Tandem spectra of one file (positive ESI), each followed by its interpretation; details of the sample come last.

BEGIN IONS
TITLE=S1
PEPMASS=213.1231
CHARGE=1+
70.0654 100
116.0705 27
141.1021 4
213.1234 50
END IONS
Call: [M+H]+ of C10H16N2O3; probably Pro-Pro, O=C(O)C1CCCN1C(=O)C1CCCN1 or a near isomer. Estimated probability 0.73. Elutes at 21 s.
Fragment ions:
  70.0654 C4H8N+
  116.0705 C5H10NO2+ (loss of C5H7NO)
  213.1234 C10H17N2O3+ precursor
Structure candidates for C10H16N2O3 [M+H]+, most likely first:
  Pro-Pro, O=C(O)C1CCCN1C(=O)C1CCCN1 (73%)
  not listed (27%)

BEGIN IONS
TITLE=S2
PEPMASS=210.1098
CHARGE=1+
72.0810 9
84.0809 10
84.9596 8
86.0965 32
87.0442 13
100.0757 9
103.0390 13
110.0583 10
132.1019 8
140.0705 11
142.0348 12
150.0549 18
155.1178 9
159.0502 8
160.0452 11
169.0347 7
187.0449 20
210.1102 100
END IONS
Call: The ion is C9H17NNaO3+. Another ion of the same compound would help confirm this. Elutes at 20 s.

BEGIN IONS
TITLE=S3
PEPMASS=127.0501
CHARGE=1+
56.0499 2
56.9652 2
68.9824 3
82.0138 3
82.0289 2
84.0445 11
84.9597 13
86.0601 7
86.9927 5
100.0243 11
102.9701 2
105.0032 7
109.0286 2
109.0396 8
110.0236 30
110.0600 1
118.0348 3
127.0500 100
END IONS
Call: [M+H]+ of C5H6N2O2, probably Thymine, Cc1cnc(O)nc1O. Elutes at 24 s.

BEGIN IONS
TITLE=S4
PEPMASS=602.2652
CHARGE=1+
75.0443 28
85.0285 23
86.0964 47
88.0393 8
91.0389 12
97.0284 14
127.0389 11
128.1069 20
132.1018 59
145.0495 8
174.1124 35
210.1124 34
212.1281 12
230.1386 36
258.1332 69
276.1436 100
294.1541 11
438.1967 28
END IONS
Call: Ion C24H44NO16+, likely [M+H]+ of C24H43NO16; structure open. Estimated probability 0.80. Elutes at 24 s.
Fragment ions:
  75.0443 C3H7O2+
  85.0285 C4H5O2+
  86.0964 C5H12N+
  88.0393 C3H6NO2+
  91.0389 C3H7O3+
  97.0284 C5H5O2+
  127.0389 C6H7O3+
  128.1069 C7H14NO+
  132.1018 C6H14NO2+
  145.0495 C6H9O4+
  174.1124 C8H16NO3+
  210.1124 C11H16NO3+
  212.1281 C11H18NO3+
  230.1386 C11H20NO4+
  258.1332 C12H20NO5+
  276.1436 C12H22NO6+
  294.1541 C12H24NO7+
  438.1967 C18H32NO11+

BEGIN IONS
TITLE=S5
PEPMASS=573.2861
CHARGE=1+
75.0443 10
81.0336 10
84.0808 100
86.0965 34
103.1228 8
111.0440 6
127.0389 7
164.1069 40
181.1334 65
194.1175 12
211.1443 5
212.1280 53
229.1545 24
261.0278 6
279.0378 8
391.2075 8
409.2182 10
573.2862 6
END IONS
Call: Best ion formula, uncertain: C23H45N2O14+. Estimated probability 0.54. Elutes at 21 s.
Fragment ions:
  75.0443 C3H7O2+
  81.0336 C5H5O+
  84.0808 C5H10N+
  86.0965 C5H12N+
  103.1228 C5H15N2+
  111.0440 C6H7O2+
  127.0389 C6H7O3+
  164.1069 C10H14NO+
  181.1334 C10H17N2O+
  194.1175 C11H16NO2+
  211.1443 C11H19N2O2+
  212.1280 C11H18NO3+
  229.1545 C11H21N2O3+
  391.2075 C17H31N2O8+
  409.2182 C17H33N2O9+
  573.2862 C23H45N2O14+ precursor

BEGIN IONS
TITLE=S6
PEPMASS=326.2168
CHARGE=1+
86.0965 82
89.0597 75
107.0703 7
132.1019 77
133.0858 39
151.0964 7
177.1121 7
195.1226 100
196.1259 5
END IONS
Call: Best ion formula, uncertain: C14H32NO7+. Another ion of the same compound would help confirm this. Estimated probability 0.89. Elutes at 24 s.
Fragment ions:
  86.0965 C5H12N+
  89.0597 C4H9O2+
  107.0703 C4H11O3+
  132.1019 C6H14NO2+
  151.0964 C6H15O4+
  177.1121 C8H17O4+
  195.1226 C8H19O5+

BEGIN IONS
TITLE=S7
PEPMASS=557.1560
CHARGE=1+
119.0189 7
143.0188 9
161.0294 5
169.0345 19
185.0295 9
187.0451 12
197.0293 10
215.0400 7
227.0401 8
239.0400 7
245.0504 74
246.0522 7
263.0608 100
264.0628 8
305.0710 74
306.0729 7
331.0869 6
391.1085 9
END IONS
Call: Formula candidates: C18H29N4O16+ 0.16. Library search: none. Elutes at 20 s.

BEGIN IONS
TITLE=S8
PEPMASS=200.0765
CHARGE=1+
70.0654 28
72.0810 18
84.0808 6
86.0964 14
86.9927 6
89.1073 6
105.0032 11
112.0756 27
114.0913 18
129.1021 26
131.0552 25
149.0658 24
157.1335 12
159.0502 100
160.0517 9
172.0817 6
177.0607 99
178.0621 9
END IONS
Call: Small ions: 129.1021 C6H13N2O+. No formula scored well. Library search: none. Elutes at 20 s.

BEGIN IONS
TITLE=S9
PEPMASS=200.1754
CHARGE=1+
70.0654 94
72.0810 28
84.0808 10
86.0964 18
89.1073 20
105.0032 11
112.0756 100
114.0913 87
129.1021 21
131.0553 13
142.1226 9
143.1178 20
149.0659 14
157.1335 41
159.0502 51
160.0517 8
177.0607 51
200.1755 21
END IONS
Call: Best ion formula, uncertain: C10H22N3O+. Estimated probability 0.69. Elutes at 22 s.
Fragment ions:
  70.0654 C4H8N+
  72.0810 C4H10N+
  84.0808 C5H10N+
  86.0964 C5H12N+
  89.1073 C4H13N2+
  112.0756 C6H10NO+ (loss of C4H12N2)
  114.0913 C6H12NO+ (loss of C4H10N2)
  129.1021 C6H13N2O+ (loss of C4H9N)
  142.1226 C8H16NO+ (loss of C2H6N2)
  143.1178 C7H15N2O+ (loss of C3H7N)
  157.1335 C8H17N2O+ (loss of C2H5N)
  200.1755 C10H22N3O+ precursor

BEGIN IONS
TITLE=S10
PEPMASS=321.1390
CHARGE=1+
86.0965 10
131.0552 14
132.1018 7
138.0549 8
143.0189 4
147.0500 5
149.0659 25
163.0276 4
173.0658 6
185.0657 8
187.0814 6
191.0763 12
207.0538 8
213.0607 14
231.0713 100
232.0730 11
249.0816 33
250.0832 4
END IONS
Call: Small ions: 138.0549 C7H8NO2+, 132.1018 C6H14NO2+, 86.0965 C5H12N+. No formula scored well. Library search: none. Elutes at 23 s.

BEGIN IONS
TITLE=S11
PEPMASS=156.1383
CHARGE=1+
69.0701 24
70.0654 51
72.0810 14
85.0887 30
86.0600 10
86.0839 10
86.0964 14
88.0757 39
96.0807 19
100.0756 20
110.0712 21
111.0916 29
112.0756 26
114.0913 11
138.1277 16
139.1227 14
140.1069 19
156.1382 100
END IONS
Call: Ion C9H18NO+, likely [M+H]+ of C9H17NO; structure open. Estimated probability 0.76. Elutes at 24 s.
Fragment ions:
  69.0701 C5H9+ (loss of C4H9NO)
  70.0654 C4H8N+ (loss of C5H10O)
  72.0810 C4H10N+ (loss of C5H8O)
  86.0600 C4H8NO+ (loss of C5H10)
  86.0964 C5H12N+ (loss of C4H6O)
  88.0757 C4H10NO+ (loss of C5H8)
  96.0807 C6H10N+ (loss of C3H8O)
  100.0756 C5H10NO+ (loss of C4H8)
  112.0756 C6H10NO+ (loss of C3H8)
  114.0913 C6H12NO+ (loss of C3H6)
  138.1277 C9H16N+ (loss of H2O)
  140.1069 C8H14NO+ (loss of CH4)
  156.1382 C9H18NO+ precursor

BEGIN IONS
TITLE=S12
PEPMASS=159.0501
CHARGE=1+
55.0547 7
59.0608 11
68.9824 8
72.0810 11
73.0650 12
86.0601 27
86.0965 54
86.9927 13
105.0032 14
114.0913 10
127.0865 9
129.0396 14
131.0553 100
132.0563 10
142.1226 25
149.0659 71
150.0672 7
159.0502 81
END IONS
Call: Precursor loses CO to 131.0553, CH2O to 129.0396. Small ions: 59.0608 C2H7N2+. No formula scored well. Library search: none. Elutes at 20 s.

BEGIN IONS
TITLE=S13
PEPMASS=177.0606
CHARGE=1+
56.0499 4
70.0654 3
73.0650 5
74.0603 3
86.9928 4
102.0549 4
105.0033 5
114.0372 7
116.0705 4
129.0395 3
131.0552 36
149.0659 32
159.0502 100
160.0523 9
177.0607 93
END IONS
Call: Precursor loses H2O to 159.0502, CO to 149.0659, CH2O2 to 131.0552. No formula scored well. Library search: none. Elutes at 21 s.

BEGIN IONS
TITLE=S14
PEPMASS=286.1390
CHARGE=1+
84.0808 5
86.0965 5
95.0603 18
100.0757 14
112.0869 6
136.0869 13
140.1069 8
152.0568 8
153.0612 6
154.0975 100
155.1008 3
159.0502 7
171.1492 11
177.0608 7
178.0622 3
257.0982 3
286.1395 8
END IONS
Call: Ion C12H20N3O5+, likely [M+H]+ of C12H19N3O5; structure open. Estimated probability 0.81. Elutes at 22 s.
Fragment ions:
  84.0808 C5H10N+
  86.0965 C5H12N+
  95.0603 C5H7N2+
  100.0757 C5H10NO+
  112.0869 C5H10N3+
  136.0869 C7H10N3+
  140.1069 C8H14NO+
  154.0975 C7H12N3O+
  171.1492 C9H19N2O+
  286.1395 C12H20N3O5+ precursor
Structure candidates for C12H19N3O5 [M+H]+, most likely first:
  CC(=O)NCCc1cn(C2OC(CO)C(O)C2O)cn1 (in silico) (13%)
  not listed (87%)

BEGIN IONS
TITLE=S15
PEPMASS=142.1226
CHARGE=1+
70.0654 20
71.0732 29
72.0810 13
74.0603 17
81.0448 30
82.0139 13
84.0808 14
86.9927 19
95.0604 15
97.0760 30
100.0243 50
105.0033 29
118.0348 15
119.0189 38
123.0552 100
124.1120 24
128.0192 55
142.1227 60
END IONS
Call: Best ion formula, uncertain: C8H16NO+. May be an in-source fragment. Some main peaks are unassigned, so the spectrum may be mixed. Elutes at 21 s.

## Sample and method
Species: Homo sapiens
Acquired on: Q Exactive
Study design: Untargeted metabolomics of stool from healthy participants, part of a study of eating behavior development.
Clinical group: healthy
Extract: ethanol-water (9:1)
Method: C18 RP-UHPLC, Q Exactive, positive mode
Material: stool
Dataset: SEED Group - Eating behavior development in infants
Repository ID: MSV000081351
